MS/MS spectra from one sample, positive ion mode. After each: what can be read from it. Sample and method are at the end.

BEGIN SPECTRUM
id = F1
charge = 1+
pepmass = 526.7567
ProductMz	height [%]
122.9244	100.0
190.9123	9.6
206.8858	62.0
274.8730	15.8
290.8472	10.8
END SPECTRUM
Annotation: Likely inorganic or metal-containing ion. RT = 4.6 min

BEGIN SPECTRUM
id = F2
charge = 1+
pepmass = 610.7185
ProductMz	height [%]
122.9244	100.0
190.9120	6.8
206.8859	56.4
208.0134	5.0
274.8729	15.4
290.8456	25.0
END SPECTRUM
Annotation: Likely inorganic or metal-containing ion. RT = 4.6 min

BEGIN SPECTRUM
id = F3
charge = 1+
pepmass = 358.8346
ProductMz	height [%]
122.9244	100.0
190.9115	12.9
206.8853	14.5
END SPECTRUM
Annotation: Likely inorganic or metal-containing ion. RT = 4.7 min

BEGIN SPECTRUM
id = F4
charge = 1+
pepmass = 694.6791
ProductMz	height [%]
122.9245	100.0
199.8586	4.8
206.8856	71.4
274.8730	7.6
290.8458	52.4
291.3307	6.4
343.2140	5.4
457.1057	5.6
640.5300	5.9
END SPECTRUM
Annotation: Likely inorganic or metal-containing ion. RT = 4.7 min

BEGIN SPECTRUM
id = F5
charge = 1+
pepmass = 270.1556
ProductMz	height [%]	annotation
162.0501	25.4
210.1223	8.1
211.1077	100.0	C10H15N2O3+
212.1107	13.3
270.1555	83.8	C11H20N5O3+ (precursor)
END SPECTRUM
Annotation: Best ion formula, uncertain: C11H20N5O3+. RT = 4.8 min.
Ranked candidates for C11H19N5O3 [M+H]+: N=C(N)NCCCC1NC(=O)C2CC(O)CN2C1=O (in silico) (0.06) | CC(=O)CC1NC(=O)C(CCCN=C(N)N)NC1=O (0.05) | other (0.89)

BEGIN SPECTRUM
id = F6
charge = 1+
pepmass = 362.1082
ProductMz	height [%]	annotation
84.0445	6.1	C4H6NO+
90.9765	30.9
98.0600	5.4	C5H8NO+
126.0549	26.7	C6H8NO2+
138.0548	100.0	C7H8NO2+
139.0579	5.4
144.0653	17.8	C6H10NO3+
158.9642	14.5
168.0652	18.0	C8H10NO3+
186.0760	19.6	C8H12NO4+
281.8399	4.6
297.9885	4.1
END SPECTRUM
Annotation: Tentatively CC(=O)NC1C(O)OC(CO)C(O)C1OC1OC(C(=O)O)=CC(O)C1O (C14H21NO11, [M+H-H2O]+). Likely class: Organooxygen compounds. RT = 4.8 min.
Ranked candidates for C14H21NO11 [M+H-H2O]+: CC(=O)NC1C(O)OC(CO)C(O)C1OC1OC(C(=O)O)=CC(O)C1O (0.60) | CC(=O)NC1C(O)OC(CO)C(OC2OC(C(=O)O)=CC(O)C2O)C1O (0.09) | CC(=O)NC(C=O)C(OC1OC(C(=O)O)=CC(O)C1O)C(O)C(O)CO (0.07) | CC(=O)NC1C(OCC(O)C2OC(=O)C(O)=C2O)OC(CO)C(O)C1O (0.06) | other (0.18)

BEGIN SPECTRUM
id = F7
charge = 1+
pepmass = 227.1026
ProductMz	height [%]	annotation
84.0445	47.1	C4H6NO+
116.0705	100.0	C5H10NO2+
117.0736	6.6
127.0870	4.7	C6H11N2O+
142.9903	4.3
169.0973	21.9	C8H13N2O2+
178.8997	4.1
181.0969	14.5	C9H13N2O2+
183.1492	5.7
209.0922	4.8	C10H13N2O3+
210.1319	7.9
211.1442	31.8
227.1033	25.3	C10H15N2O4+ (precursor)
END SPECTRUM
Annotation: [M+H]+ of C10H14N2O4; a weak lead is PyroGlu-Pro, O=C1CCC(C(=O)N2CCCC2C(=O)O)N1 or something close to it. Likely class: Carboxylic acids and derivatives. RT = 4.9 min.
Ranked candidates for C10H14N2O4 [M+H]+: PyroGlu-Pro, O=C1CCC(C(=O)N2CCCC2C(=O)O)N1 (0.09) | CC1=NC(C(=O)N2CCCC2C(=O)O)CO1 (0.04) | other (0.87)

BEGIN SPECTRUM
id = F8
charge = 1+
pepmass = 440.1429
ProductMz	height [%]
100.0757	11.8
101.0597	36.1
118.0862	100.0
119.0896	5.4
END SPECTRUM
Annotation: Low-mass fragments fit 118.0862 C5H12NO2+, 101.0597 C5H9O2+, 100.0757 C5H10NO+. Formula candidates: C26H22N3O2S+ 0.30. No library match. RT = 5.0 min

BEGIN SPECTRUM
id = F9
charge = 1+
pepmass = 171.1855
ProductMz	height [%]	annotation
100.1120	100.0	C6H14N+
101.1153	10.1
142.1464	10.6
171.1856	5.9	C10H23N2+ (precursor)
END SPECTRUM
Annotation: Ion C10H23N2+, likely [M+H]+ of C10H22N2; structure open. RT = 5.1 min

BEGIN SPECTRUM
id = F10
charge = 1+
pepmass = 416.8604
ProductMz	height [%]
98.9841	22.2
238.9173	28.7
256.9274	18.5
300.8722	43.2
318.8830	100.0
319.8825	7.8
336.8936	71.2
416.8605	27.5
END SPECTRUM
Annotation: Likely inorganic or metal-containing ion. RT = 5.2 min

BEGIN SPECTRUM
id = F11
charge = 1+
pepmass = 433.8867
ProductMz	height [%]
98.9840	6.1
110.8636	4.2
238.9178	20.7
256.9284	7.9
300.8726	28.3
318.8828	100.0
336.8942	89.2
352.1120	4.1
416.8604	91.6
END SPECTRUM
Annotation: Likely inorganic or metal-containing ion. RT = 5.2 min

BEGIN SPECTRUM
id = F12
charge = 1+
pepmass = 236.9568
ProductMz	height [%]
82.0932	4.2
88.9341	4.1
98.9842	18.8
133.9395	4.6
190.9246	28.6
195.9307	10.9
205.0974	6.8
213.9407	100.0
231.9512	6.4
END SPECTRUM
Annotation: Likely inorganic or metal-containing ion. RT = 5.2 min

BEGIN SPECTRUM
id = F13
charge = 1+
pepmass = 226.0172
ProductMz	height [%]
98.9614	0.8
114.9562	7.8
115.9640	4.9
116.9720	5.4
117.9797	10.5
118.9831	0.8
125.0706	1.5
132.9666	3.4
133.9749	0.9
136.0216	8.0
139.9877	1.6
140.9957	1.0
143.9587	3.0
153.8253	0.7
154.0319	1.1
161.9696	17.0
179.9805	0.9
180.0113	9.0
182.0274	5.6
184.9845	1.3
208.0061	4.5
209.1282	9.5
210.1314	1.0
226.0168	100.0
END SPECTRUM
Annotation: Mass differences fit H2O to 208.0061, CO2 to 182.0274, CH2O2 to 180.0113. No confident formula. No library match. RT = 5.2 min

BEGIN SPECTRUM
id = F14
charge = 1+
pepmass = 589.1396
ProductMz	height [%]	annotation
97.0284	100.0	C5H5O2+
112.0506	36.1	C4H6N3O+
152.0567	53.0	C5H6N5O+
181.0506	5.3
226.0831	6.6
309.0371	5.5
478.0969	8.0
END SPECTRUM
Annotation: [M+H]+ of C19H25N8O12P; a weak lead is Nc1ccn(C2OC(COP(=O)(O)OC3C(CO)OC(n4cnc5c(=O)[nH]c(N)nc54)C3O)C(O)C2O)c(=O)n1 or something close to it. Likely class: Pyrimidine nucleotides. RT = 5.3 min.
Ranked candidates for C19H25N8O12P [M+H]+: Nc1ccn(C2OC(COP(=O)(O)OC3C(CO)OC(n4cnc5c(=O)[nH]c(N)nc54)C3O)C(O)C2O)c(=O)n1 (0.16) | Nc1ccn(C2OC(CO)C(OP(=O)(O)OCC3OC(n4cnc5c(=O)[nH]c(N)nc54)C(O)C3O)C2O)c(=O)n1 (0.06) | N=c1ccn(C2OC(CO)C(O)C2OP(=O)(O)OCC2OC(n3cnc4c(O)nc(=N)[nH]c43)C(O)C2O)c(O)n1 (0.03) | other (0.75)

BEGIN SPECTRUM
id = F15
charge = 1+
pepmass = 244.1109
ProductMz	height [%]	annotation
99.0917	84.6	C5H11N2+
100.0949	5.0
102.0368	4.3	C4H8NS+
146.0269	46.6	C5H8NO2S+
200.1218	6.9	C9H18N3S+
244.1115	100.0	C10H18N3O2S+ (precursor)
END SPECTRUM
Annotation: Best ion formula, uncertain: C10H18N3O2S+. RT = 5.3 min

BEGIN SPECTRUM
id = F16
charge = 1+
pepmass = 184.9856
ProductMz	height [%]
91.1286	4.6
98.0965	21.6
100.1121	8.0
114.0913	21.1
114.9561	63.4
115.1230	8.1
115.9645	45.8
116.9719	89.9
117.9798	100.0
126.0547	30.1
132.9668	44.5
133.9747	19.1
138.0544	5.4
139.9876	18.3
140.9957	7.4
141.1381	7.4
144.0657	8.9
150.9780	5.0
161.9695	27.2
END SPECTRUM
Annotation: Likely inorganic or metal-containing ion. RT = 5.5 min

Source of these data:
Organism or sample type: Homo sapiens
Acquired on: Q Exactive
Method: HILIC positive DDA Q Exactive
Extract: methanol, then water/methanol 4:1
Clinical group: cystic fibrosis
Treatment: tobramycin
Material: sputum
Title: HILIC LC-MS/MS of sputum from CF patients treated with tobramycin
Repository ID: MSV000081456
